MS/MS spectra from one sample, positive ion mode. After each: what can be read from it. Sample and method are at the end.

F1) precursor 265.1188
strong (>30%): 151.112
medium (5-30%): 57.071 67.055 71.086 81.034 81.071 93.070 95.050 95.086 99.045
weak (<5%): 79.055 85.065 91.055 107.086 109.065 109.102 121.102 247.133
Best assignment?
Ion formula C13H17N2O4+; adduct and structure open. This scan alone may not settle the call. Retention 402 s.

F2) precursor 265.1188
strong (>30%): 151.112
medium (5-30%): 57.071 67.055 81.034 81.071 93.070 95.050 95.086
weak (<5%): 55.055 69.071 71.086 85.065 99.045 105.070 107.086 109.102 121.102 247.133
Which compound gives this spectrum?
Ion formula C13H17N2O4+; adduct and structure open. This scan alone may not settle the call. Retention 400 s.

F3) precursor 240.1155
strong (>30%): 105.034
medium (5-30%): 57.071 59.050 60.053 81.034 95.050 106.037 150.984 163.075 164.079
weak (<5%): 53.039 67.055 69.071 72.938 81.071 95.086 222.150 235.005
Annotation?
Ion C13H19ClNO+, likely [M+H]+ of C13H18ClNO; structure open. This scan alone may not settle the call. Retention 401 s.

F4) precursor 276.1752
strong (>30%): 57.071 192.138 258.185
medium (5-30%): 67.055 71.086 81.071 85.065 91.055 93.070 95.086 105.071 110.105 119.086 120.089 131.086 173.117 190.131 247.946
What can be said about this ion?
Best ion formula, uncertain: C20H22N+. This scan alone may not settle the call. Retention 402 s.

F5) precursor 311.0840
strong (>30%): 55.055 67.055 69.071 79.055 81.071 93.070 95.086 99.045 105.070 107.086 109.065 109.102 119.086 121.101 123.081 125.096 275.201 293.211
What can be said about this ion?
Small ions: 119.086 C9H11+, 109.102 C8H13+, 107.086 C8H11+, 95.086 C7H11+, 93.070 C7H9+, 81.071 C6H9+, 69.071 C5H9+, 67.055 C5H7+. Retention 401 s.

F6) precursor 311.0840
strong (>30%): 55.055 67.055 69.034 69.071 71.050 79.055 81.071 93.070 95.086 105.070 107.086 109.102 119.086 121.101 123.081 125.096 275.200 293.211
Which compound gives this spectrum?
Small ions: 109.102 C8H13+, 107.086 C8H11+, 95.086 C7H11+, 93.070 C7H9+, 81.071 C6H9+, 69.071 C5H9+, 67.055 C5H7+, 55.055 C4H7+. Retention 401 s.

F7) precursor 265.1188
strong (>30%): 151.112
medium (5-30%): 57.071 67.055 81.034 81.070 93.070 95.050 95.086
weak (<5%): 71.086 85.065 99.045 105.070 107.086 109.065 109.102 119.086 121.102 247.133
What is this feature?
Ion formula C13H17N2O4+; adduct and structure open. This scan alone may not settle the call. Retention 401 s.

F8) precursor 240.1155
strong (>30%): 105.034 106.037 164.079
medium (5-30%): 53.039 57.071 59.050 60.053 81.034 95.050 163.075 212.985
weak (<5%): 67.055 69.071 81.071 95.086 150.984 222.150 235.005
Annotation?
Ion C13H19ClNO+, likely [M+H]+ of C13H18ClNO; structure open. This scan alone may not settle the call. Retention 401 s.

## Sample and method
Source given for the study: chemicals
Mass spectrometer: Q Exactive Plus
Preparation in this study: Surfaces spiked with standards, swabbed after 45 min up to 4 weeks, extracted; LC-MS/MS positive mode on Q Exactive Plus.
Setting: Metal surface
Dose: 10 uM
Material: carnitine
Time: 10080 min
Study: Swabbing Project Massive Documents data
